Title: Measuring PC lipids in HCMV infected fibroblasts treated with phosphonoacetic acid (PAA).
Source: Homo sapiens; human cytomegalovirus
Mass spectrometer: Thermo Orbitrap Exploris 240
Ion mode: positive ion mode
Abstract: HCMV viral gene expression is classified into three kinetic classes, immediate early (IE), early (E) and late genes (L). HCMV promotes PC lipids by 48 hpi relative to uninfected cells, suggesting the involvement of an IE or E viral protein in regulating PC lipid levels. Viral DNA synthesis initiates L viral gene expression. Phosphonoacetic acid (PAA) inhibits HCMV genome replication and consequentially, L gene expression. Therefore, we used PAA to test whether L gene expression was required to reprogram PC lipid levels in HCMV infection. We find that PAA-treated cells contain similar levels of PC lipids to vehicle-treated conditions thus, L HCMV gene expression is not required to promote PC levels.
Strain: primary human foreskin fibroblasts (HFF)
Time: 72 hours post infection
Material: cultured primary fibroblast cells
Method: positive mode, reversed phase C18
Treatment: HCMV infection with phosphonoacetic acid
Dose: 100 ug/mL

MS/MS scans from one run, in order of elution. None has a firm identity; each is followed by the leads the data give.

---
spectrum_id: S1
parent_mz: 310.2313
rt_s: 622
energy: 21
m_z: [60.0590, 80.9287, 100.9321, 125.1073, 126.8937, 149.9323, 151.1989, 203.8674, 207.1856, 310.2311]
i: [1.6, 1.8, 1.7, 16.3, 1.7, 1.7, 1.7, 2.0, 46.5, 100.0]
ion: [null, null, null, "C7H13N2+", null, null, null, null, "C13H23N2+", "C17H32N3S+ (precursor)"]
Tentative composition C17H32N3S+. A better scan would help confirm this. Confidence 0.79.

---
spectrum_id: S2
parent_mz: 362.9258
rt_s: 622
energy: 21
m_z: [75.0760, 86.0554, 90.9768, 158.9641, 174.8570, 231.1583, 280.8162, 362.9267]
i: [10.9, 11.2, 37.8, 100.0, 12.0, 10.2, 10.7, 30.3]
Reads as inorganic or metal-containing ion. Confidence 0.65.

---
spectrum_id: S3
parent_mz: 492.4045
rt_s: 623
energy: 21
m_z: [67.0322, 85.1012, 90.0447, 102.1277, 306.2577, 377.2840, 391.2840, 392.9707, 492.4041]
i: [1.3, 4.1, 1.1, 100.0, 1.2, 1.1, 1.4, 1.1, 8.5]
ion: [null, "C6H13+", null, "C6H16N+", null, null, null, null, "C30H54NO4+ (precursor)"]
Tentatively CCCCCCNC(=O)CCC(C)C1CCC2C3C(O)CC4CC(O)CCC4(C)C3CC(O)C12C (C30H53NO4, [M+H]+). Confidence 0.51.
Chance of each structure for C30H53NO4 [M+H]+: 0.51 CCCCCCNC(=O)CCC(C)C1CCC2C3C(O)CC4CC(O)CCC4(C)C3CC(O)C12C | 0.04 CCCCCCNC(=O)CCC(C)C1CCC2C3C(O)C(O)C4CC(O)CCC4(C)C3CCC12C (in silico) | 0.45 none of these

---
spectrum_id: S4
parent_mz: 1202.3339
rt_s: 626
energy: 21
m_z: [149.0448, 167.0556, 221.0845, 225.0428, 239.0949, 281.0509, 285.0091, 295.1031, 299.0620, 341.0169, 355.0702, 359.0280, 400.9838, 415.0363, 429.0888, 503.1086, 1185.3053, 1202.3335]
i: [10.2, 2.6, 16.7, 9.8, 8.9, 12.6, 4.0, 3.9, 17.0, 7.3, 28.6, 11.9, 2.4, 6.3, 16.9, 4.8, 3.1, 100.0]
Mass differences fit NH3 to 1185.3053. No formula scored well. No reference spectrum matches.

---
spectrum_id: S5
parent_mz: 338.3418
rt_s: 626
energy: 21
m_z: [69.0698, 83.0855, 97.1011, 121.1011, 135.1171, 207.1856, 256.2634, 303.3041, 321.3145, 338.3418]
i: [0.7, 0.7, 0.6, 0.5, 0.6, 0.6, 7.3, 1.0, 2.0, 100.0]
ion: ["C5H9+", "C6H11+", "C7H13+", "C9H13+", "C10H15+", null, "C16H34NO+ loss of C6H10", "C22H39+ loss of H2O + NH3", "C22H41O+ loss of NH3", "C22H44NO+ (precursor)"]
Likely formula C22H43NO ([M+H]+, ion C22H44NO+). Confidence 0.74.
Chance of each structure for C22H43NO [M+H]+: 0.11 N-cyclohexylhexadecanamide, CCCCCCCCCCCCCCCC(=O)NC1CCCCC1 | 0.89 none of these

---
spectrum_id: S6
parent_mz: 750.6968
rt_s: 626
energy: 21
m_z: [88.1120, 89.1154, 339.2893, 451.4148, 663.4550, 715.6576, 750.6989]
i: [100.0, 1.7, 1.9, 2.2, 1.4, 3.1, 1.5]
Formula candidates: C47H92NO5+, score 0.91. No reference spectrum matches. The spectrum may be mixed.

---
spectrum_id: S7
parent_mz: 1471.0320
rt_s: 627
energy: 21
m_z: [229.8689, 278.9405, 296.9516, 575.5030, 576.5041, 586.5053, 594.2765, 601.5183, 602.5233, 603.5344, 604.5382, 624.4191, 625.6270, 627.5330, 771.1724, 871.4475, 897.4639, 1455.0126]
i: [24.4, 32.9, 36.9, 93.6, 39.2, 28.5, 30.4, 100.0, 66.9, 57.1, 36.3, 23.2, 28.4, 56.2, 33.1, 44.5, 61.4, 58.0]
Tentative composition C81H150NO17P2+. Another ion of the same compound would help confirm this. Much of the strong signal is not assigned to this ion.

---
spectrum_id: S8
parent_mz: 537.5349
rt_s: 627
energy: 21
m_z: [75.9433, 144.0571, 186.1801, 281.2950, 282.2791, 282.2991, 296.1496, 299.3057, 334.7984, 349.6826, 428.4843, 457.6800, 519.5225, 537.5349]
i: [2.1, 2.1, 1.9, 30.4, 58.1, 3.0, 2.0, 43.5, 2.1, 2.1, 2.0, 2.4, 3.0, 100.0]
ion: [null, null, null, "C18H37N2+", "C18H36NO+", null, null, "C18H39N2O+", null, null, null, null, null, "C34H69N2O2+ (precursor)"]
[M+H]+ of C34H68N2O2; probably N-[2-(hexadecanoylamino)ethyl]hexadecanamide, CCCCCCCCCCCCCCCC(=O)NCCNC(=O)CCCCCCCCCCCCCCC or a near isomer. Class: Fatty Acyls. Confidence 0.71.
Chance of each structure for C34H68N2O2 [M+H]+: 0.71 N-[2-(hexadecanoylamino)ethyl]hexadecanamide, CCCCCCCCCCCCCCCC(=O)NCCNC(=O)CCCCCCCCCCCCCCC | 0.04 2-hexyl-N-[2-(2-hexyldecanoylamino)ethyl]decanamide, CCCCCCCCC(CCCCCC)C(=O)NCCNC(=O)C(CCCCCC)CCCCCCCC | 0.25 none of these

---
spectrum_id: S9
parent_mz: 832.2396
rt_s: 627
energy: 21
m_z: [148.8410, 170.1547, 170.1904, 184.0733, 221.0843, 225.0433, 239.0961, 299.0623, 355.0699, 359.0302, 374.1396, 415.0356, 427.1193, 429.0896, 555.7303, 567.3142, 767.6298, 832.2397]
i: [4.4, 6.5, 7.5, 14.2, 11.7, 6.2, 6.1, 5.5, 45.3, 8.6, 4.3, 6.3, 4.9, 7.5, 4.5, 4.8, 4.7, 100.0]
Reads as siloxane background ion. A better scan would help confirm this. Confidence 0.93.

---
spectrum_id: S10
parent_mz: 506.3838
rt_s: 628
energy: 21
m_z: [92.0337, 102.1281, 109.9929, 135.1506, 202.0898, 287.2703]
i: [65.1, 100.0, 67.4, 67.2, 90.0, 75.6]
Tentative composition C30H52NO5+. A better scan would help confirm this. Much of the strong signal is not assigned to this ion.

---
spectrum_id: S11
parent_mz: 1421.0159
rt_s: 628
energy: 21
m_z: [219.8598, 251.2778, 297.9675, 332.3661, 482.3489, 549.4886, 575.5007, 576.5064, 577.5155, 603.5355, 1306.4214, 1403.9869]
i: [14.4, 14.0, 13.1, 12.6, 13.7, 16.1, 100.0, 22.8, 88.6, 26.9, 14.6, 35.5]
Tentative composition C77H148NO17P2+. Much of the strong signal is not assigned to this ion.

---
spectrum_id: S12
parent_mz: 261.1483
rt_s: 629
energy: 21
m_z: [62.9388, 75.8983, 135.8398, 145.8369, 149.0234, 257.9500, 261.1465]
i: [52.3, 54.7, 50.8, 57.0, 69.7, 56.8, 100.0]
Tentative composition C16H21O3+.

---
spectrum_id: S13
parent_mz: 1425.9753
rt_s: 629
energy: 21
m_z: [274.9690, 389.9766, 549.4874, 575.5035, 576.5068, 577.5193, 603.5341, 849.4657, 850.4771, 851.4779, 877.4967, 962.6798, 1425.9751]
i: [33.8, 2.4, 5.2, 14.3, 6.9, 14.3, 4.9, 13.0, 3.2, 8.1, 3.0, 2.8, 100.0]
Tentatively the lipid CL 68:3 (C77H144O17P2, [M+Na]+).

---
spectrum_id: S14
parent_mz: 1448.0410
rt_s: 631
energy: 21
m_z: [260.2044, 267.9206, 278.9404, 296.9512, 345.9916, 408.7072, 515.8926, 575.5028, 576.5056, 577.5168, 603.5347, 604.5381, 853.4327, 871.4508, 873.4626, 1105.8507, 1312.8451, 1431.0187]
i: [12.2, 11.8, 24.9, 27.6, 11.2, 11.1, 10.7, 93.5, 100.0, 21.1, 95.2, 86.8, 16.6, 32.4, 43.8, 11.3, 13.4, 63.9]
The ion is C79H150NO17P2+. What was isolated is the M+1 isotope of that ion.

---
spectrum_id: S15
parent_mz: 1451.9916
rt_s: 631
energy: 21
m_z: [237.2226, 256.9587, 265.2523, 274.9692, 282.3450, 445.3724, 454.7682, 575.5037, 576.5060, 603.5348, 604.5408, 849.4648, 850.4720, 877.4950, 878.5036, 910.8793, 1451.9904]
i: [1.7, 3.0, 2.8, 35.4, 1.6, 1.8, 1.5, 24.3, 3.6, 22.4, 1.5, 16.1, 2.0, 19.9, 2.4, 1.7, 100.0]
Likely formula C79H146O17P2 ([M+Na]+, ion C79H146NaO17P2+).
